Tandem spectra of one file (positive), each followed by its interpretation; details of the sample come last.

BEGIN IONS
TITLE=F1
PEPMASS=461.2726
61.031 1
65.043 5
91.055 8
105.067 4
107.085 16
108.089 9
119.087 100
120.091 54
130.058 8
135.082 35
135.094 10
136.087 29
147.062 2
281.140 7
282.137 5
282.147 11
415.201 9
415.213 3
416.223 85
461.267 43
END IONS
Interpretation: Best ion formula, uncertain: C22H38N4NaO5+. The call may need more than this one scan. Much of the strong signal is not assigned to this ion. Retention time: 27.1 min.

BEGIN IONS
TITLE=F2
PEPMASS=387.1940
55.058 2
77.041 4
83.050 3
128.064 3
147.123 1
175.016 70
185.148 2
227.043 9
231.072 3
231.085 8
275.057 4
275.071 18
331.105 1
331.132 100 C17H19N2O5+ (loss of C4H8)
END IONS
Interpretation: Best ion formula, uncertain: C21H27N2O5+. This scan alone may not settle the call. Retention time: 26.9 min.

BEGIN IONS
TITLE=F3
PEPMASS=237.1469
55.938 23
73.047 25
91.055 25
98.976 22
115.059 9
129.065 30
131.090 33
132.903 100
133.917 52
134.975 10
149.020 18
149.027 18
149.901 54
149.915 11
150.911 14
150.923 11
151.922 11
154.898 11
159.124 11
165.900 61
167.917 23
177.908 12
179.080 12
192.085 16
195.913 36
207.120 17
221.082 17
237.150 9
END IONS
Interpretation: Small ions: 159.124 C6H15N4O+. Retention time: 26.8 min.

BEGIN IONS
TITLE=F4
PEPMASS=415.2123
89.073 14
91.055 10 C7H7+
119.086 100 C9H11+
127.888 5
170.888 6
295.198 11
355.112 8
END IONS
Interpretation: [M+H-H2O]+ of C24H32O7; best candidate, uncertain: Schizandrin, COc1cc2c(c(OC)c1OC)-c1c(cc(OC)c(OC)c1OC)CC(C)(O)C(C)C2. Retention time: 26.9 min.
Possible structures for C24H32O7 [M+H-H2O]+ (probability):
Schizandrin, COc1cc2c(c(OC)c1OC)-c1c(cc(OC)c(OC)c1OC)CC(C)(O)C(C)C2: 0.52
none of these: 0.48

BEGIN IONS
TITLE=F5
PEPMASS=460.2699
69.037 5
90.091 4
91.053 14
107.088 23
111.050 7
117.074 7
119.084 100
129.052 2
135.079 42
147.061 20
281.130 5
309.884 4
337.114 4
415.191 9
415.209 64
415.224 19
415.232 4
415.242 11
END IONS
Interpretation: Best ion formula, uncertain: C26H38NO6+. This scan alone may not settle the call. Retention time: 27.0 min.

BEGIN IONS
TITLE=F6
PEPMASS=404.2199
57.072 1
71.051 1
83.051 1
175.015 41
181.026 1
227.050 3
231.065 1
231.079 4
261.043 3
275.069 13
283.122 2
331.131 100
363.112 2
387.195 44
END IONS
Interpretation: Reads as metal adduct ion. Retention time: 26.9 min.

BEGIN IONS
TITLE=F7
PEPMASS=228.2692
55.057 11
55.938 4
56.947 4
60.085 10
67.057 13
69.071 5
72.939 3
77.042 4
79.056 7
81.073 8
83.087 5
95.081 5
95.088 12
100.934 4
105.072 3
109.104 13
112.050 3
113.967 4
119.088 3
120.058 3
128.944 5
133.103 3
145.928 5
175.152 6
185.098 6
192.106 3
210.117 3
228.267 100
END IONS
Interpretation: Best ion formula, uncertain: C15H34N+. This scan alone may not settle the call. Retention time: 26.8 min.

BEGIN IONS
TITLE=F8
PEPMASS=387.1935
55.059 1
57.074 2
71.052 2
77.040 3
83.048 3
128.062 1
129.069 3
147.116 2
157.007 1
175.015 71
227.044 6 C12H7N2O3+ (loss of C9H20O2)
231.079 11
244.907 2
275.065 10 C13H11N2O5+ (loss of C8H16)
283.101 1
331.130 100 C17H19N2O5+ (loss of C4H8)
387.191 21 precursor
END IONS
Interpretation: Best ion formula, uncertain: C21H27N2O5+. Retention time: 26.9 min.

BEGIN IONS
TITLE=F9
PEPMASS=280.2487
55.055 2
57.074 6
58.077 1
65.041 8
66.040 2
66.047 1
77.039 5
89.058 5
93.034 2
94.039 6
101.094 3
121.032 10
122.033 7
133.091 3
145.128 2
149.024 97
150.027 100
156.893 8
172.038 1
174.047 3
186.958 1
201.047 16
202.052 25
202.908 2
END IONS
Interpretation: Best ion formula, uncertain: C14H34NO4+. Much of the strong signal is not assigned to this ion. Retention time: 27.4 min.

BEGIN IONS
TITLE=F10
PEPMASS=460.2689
69.035 4
71.048 1
91.055 13 C7H7+
105.078 2
107.085 15 C8H11+
111.046 4
117.072 8
119.085 100 C9H11+
129.052 4
135.080 35 C9H11O+
281.138 14 C15H21O5+ (loss of C11H17NO)
413.899 5
415.207 49
415.229 25
460.265 4 precursor
460.275 8 precursor
END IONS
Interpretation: Best ion formula, uncertain: C26H38NO6+. This scan alone may not settle the call. Retention time: 27.1 min.

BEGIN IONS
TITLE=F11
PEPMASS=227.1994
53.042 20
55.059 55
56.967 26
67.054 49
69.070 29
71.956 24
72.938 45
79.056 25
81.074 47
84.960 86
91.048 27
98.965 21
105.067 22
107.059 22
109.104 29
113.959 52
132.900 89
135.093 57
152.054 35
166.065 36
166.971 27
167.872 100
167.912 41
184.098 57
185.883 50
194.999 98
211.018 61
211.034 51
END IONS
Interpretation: Small ions: 69.070 C5H9+, 67.054 C5H7+. Retention time: 26.6 min.

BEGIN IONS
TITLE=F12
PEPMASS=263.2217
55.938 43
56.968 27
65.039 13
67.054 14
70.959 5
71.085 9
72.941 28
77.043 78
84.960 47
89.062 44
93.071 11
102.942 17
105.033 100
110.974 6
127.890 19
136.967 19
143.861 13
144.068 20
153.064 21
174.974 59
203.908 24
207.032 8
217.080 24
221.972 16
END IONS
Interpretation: Small ions: 71.085 C5H11+. Retention time: 27.5 min.

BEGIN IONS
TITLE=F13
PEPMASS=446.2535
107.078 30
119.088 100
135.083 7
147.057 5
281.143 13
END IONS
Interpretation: The ion is C25H36NO6+. This scan alone may not settle the call. Much of the strong signal is not assigned to this ion. Retention time: 27.1 min.

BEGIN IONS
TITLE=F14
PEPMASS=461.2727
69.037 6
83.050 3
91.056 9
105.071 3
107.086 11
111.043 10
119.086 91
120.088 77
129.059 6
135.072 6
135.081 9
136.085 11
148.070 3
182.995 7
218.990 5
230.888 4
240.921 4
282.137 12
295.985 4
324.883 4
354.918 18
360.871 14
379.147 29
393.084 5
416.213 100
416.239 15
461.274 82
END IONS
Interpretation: Small ions: 119.086 C9H11+, 107.086 C8H11+. Retention time: 27.0 min.

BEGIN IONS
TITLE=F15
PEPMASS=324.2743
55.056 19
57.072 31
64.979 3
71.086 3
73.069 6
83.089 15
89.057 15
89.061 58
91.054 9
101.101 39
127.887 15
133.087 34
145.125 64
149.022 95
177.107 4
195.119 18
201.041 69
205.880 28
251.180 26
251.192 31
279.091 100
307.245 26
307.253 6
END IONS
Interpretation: Small ions: 91.054 C7H7+. Retention time: 27.3 min.

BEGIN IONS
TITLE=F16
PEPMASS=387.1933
55.057 2
57.074 6
71.052 3
77.036 3
83.050 3
128.068 2
147.117 4 C11H15+
157.002 3
174.994 2
175.014 70
227.041 7
231.077 8 C12H11N2O3+ (loss of C9H16O2)
275.068 19 C13H11N2O5+ (loss of C8H16)
331.129 100 C17H19N2O5+ (loss of C4H8)
387.189 23 precursor
END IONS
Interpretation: Best ion formula, uncertain: C21H27N2O5+. Retention time: 26.9 min.

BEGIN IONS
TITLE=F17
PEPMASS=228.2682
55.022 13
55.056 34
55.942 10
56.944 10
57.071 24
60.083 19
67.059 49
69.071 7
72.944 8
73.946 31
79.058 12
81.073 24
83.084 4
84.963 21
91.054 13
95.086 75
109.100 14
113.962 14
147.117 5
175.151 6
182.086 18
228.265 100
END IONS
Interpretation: Small ions: 57.071 C4H9+. Retention time: 26.8 min.

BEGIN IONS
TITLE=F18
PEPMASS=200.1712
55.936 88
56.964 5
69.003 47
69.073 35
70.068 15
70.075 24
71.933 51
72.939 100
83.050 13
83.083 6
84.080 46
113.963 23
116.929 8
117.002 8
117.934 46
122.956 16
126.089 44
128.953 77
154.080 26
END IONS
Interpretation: Not annotated. Retention time: 26.5 min.

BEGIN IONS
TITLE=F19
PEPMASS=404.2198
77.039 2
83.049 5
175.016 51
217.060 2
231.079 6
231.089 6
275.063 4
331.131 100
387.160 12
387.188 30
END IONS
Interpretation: Reads as metal adduct ion. Retention time: 26.9 min.

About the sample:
Source given for the study: vinegar
Acquired on: Agilent 5977B,  TripleTOF5600
Sample metadata: material: commercial vinegar
Title: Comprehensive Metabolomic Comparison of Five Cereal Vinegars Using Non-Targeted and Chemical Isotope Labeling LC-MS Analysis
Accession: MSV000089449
